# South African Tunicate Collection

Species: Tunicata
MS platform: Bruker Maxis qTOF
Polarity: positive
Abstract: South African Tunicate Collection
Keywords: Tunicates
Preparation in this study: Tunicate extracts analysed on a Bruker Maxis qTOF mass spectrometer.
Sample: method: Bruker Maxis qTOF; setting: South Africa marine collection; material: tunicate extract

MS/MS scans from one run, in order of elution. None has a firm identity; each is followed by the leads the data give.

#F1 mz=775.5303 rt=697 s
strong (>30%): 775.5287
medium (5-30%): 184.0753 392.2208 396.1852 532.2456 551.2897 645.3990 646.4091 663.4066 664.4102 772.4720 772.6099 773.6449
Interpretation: Best ion formula, uncertain: C43H77NaO8P+. Another ion of the same compound would help confirm this.

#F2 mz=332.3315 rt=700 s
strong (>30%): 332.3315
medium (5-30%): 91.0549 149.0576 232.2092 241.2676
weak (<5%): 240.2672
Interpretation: The ion is C23H42N+.

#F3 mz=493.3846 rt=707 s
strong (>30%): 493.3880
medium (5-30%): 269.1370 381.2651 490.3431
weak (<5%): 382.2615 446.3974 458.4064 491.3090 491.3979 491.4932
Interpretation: Best ion formula, uncertain: C28H54NaO5+. A better scan would help confirm this.

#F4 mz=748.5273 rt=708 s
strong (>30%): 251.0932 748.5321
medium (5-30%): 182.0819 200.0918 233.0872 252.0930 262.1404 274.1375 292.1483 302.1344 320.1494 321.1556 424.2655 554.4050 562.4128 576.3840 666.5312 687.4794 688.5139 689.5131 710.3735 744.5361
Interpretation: Ranked ion formulas (unconfirmed): C43H75NO7P+, score 0.36.

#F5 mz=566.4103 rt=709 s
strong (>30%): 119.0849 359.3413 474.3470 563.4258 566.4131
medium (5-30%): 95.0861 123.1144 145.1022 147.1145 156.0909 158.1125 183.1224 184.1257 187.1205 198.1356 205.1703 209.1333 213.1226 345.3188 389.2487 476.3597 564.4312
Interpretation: Low-mass fragments fit 145.1022 C11H13+, 95.0861 C7H11+.

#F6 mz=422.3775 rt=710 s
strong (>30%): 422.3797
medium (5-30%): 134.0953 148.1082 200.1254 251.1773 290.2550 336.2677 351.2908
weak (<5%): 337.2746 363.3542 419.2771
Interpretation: The ion is C30H48N+. A better scan would help confirm this.

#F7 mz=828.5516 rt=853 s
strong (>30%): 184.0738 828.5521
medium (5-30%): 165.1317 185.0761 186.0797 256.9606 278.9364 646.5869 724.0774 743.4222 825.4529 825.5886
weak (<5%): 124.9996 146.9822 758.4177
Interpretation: Best ion formula, uncertain: C48H79NO8P+. A better scan would help confirm this.
Peak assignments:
124.9996 C2H6O4P+
184.0738 C5H15NO4P+
828.5521 precursor
